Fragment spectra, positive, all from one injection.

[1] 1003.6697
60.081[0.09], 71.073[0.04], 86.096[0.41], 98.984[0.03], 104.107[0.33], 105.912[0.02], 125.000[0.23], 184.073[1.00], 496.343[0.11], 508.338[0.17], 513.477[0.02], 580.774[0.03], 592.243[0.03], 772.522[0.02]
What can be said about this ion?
Low-mass fragments fit 104.107 C5H14NO+, 86.096 C5H12N+, 60.081 C3H10N+. Commonly read as 104.107 (choline), though other structures fit. Retention 449 s.

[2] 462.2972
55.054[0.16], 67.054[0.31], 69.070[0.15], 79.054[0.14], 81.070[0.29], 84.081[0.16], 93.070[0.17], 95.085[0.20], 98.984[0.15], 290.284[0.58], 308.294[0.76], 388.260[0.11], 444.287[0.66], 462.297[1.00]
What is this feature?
Fragment formulas: 444.287 C23H43NO5P+, 308.294 C20H38NO+, 290.284 C20H36N+, 67.054 C5H7+. Likely the lipid LPE O-18:3 (C23H44NO6P, [M+H]+). Retention 450 s.

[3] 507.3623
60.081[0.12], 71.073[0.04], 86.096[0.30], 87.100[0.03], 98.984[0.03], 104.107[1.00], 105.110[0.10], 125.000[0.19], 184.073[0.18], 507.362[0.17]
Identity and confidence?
Low-mass fragments fit 104.107 C5H14NO+, 86.096 C5H12N+, 60.081 C3H10N+. Commonly read as 104.107 (choline), though other structures fit. Retention 450 s.

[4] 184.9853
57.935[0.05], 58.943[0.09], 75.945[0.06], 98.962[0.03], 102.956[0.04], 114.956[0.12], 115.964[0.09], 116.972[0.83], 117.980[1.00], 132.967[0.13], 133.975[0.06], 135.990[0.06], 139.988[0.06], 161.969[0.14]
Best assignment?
Reads as inorganic or metal-containing ion. Retention 451 s.

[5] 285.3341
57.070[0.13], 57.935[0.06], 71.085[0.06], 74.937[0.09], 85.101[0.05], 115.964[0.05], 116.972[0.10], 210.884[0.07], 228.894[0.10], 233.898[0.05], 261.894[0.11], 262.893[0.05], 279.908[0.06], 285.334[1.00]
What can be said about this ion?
Composition C19H42N+; not identified further. The selected precursor is its M+1 isotope peak. Retention 452 s.

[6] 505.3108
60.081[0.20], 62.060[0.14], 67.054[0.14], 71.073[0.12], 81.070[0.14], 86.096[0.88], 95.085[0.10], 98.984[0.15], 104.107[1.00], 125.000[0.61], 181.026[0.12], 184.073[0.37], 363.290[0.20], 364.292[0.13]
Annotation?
Tentative composition C25H47NO7P+. Likely class: Glycerophospholipids. The selected precursor is its M+1 isotope peak. Retention 452 s.

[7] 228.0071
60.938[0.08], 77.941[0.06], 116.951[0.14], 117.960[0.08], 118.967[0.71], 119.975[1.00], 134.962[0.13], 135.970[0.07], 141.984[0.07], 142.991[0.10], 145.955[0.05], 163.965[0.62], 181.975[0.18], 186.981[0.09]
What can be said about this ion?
Reads as inorganic or metal-containing ion. Retention 452 s.

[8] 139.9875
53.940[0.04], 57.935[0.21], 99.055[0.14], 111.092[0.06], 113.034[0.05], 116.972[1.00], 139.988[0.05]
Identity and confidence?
Reads as inorganic or metal-containing ion. This scan alone may not settle the call. Retention 453 s.

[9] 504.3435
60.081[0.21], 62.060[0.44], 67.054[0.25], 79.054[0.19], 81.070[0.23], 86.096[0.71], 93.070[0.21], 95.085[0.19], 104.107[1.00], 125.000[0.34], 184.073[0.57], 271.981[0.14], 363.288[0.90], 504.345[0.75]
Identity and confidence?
A weak lead: LPC O-18:3, C26H50NO6P, [M+H]+. Retention 454 s.

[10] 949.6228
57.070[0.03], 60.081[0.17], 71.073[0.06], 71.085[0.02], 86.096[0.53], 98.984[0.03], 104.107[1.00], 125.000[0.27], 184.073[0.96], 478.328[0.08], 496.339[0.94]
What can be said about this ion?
Low-mass fragments fit 104.107 C5H14NO+, 86.096 C5H12N+, 60.081 C3H10N+. Commonly read as 104.107 (choline), though other structures fit. Retention 455 s.

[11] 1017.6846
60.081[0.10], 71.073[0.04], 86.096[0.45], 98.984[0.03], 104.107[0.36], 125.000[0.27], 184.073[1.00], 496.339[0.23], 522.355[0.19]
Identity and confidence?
Low-mass fragments fit 104.107 C5H14NO+, 86.096 C5H12N+, 60.081 C3H10N+. Commonly read as 104.107 (choline), though other structures fit. Retention 456 s.

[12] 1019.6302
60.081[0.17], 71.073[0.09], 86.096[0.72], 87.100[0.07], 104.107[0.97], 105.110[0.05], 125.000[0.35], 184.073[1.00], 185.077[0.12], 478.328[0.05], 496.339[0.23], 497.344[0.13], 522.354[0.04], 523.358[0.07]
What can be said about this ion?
Low-mass fragments fit 104.107 C5H14NO+, 86.096 C5H12N+, 60.081 C3H10N+. Commonly read as 104.107 (choline), though other structures fit. Retention 456 s.

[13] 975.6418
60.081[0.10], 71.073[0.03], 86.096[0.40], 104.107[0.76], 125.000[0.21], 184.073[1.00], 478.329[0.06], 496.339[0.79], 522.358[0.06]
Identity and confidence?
Low-mass fragments fit 104.107 C5H14NO+, 86.096 C5H12N+, 60.081 C3H10N+. Commonly read as 104.107 (choline), though other structures fit. Retention 457 s.

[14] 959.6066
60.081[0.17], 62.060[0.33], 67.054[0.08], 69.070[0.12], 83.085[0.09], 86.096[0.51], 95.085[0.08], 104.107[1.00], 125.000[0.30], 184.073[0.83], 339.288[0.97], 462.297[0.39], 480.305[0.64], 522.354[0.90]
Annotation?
Composition C46H93N2O14P2+; not identified further. This scan alone may not settle the call. Retention 463 s.

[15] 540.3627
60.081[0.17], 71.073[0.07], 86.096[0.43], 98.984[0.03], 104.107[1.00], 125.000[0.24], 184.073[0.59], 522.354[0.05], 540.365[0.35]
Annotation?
Assigned ions: 522.354 C26H53NO7P+, 184.073 C5H15NO4P+, 125.000 C2H6O4P+, 104.107 C5H14NO+, 86.096 C5H12N+, 60.081 C3H10N+. C26H55NO8P+; most likely C26H54NO8P as [M+H]+. No structure assigned. Retention 463 s.

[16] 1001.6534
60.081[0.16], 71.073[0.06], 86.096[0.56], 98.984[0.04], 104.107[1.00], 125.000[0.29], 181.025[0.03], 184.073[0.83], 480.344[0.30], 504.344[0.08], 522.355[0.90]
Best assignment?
Low-mass fragments fit 104.107 C5H14NO+, 86.096 C5H12N+, 60.081 C3H10N+. Commonly read as 104.107 (choline), though other structures fit. Retention 464 s.

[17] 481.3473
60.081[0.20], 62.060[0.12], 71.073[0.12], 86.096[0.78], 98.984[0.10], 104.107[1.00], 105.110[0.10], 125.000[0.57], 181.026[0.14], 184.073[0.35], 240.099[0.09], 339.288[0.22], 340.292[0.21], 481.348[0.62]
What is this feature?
A weak lead: LPC O-16:1, C24H50NO6P, [M+H]+. The selected precursor is its M+1 isotope peak. Retention 464 s.

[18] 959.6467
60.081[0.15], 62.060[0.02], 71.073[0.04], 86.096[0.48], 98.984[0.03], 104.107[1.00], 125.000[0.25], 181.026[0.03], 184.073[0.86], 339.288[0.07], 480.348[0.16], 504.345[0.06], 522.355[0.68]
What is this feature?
Low-mass fragments fit 104.107 C5H14NO+, 86.096 C5H12N+, 60.081 C3H10N+. Commonly read as 104.107 (choline), though other structures fit. Retention 465 s.

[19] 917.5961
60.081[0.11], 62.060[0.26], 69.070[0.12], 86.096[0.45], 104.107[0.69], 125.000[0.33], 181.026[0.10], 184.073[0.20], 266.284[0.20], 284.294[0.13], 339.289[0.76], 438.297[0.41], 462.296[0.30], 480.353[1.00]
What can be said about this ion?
Low-mass fragments fit 104.107 C5H14NO+, 86.096 C5H12N+, 69.070 C5H9+, 62.060 C2H8NO+, 60.081 C3H10N+. Commonly read as 104.107 (choline), though other structures fit. Retention 465 s.

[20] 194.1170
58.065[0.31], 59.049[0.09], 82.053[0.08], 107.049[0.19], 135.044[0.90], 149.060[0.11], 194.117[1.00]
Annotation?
Fragment formulas: 149.060 C9H9O2+, 135.044 C8H7O2+, 107.049 C7H7O+, 58.065 C3H8N+. Tentatively (4-carboxyphenyl)methyl-trimethylazanium, C[N+](C)(C)Cc1ccc(C(=O)O)cc1 (C11H16NO2, [M]+). Retention 465 s.
Structure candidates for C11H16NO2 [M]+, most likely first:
(4-carboxyphenyl)methyl-trimethylazanium, C[N+](C)(C)Cc1ccc(C(=O)O)cc1, p=56%
(3-carboxyphenyl)methyl-trimethylazanium, C[N+](C)(C)Cc1cccc(C(=O)O)c1, p=6%
something else, p=38%

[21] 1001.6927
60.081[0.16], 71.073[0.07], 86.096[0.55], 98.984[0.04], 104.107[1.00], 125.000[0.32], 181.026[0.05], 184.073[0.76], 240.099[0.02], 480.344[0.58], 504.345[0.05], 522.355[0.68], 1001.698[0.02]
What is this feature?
Low-mass fragments fit 104.107 C5H14NO+, 86.096 C5H12N+, 60.081 C3H10N+. Commonly read as 104.107 (choline), though other structures fit. Retention 466 s.

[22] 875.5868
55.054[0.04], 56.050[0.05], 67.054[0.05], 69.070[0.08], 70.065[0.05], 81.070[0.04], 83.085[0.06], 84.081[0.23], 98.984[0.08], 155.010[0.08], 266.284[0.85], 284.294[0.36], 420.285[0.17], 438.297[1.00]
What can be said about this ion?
Assigned ions: 438.297 C21H45NO6P+, 266.284 C18H36N+. Tentative composition C42H89N2O12P2+. Retention 466 s.

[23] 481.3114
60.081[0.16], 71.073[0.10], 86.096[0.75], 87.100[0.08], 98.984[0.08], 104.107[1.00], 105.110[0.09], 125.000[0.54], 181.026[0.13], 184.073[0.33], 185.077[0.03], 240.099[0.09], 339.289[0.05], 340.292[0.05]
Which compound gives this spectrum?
Composition C23H47NO7P+; not identified further. The selected precursor is its M+1 isotope peak. Retention 466 s.

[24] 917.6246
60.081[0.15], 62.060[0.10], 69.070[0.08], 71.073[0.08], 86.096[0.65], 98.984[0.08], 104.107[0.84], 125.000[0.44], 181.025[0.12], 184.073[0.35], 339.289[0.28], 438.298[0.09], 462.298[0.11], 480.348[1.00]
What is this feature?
Low-mass fragments fit 104.107 C5H14NO+, 86.096 C5H12N+, 69.070 C5H9+, 62.060 C2H8NO+, 60.081 C3H10N+. Commonly read as 104.107 (choline), though other structures fit. Retention 466 s.

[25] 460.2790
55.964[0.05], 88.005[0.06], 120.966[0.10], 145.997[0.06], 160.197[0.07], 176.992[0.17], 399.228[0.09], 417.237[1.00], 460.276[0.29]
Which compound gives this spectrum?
A weak lead: LPE O-16:1, C21H44NO6P, [M+Na]+. Retention 468 s.

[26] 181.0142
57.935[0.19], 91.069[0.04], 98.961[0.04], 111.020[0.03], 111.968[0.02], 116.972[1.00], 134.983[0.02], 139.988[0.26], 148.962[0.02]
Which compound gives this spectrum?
Reads as inorganic or metal-containing ion. Retention 469 s.

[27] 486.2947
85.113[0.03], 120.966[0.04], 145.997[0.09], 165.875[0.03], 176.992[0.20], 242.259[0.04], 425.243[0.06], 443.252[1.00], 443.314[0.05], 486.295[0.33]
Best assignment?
Main product ions: 443.252 C21H41NaO6P+, 425.243 C21H39NaO5P+, 176.992 C3H7NaO5P+, 145.997 C2H6NNaO3P+. Likely the lipid LPE O-18:2 (C23H46NO6P, [M+Na]+). Retention 473 s.

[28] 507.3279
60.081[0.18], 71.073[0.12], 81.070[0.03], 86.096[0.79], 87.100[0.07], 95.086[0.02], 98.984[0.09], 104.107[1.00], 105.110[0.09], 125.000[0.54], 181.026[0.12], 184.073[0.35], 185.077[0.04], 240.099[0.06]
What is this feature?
A weak lead: LPC 17:2, C25H48NO7P, [M+H]+. The selected precursor is its M+1 isotope peak. Retention 473 s.

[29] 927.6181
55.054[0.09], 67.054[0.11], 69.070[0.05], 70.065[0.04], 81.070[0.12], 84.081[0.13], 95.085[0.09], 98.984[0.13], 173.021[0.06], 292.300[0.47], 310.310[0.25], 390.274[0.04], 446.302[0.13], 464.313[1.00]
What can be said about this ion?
Tentative composition C46H93N2O12P2+. Retention 474 s.

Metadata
Sample origin: Mus musculus
Mass spectrometer: Q Exactive
Sample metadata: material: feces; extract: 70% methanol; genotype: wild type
Data set: BAAT knockout mouse metabolome
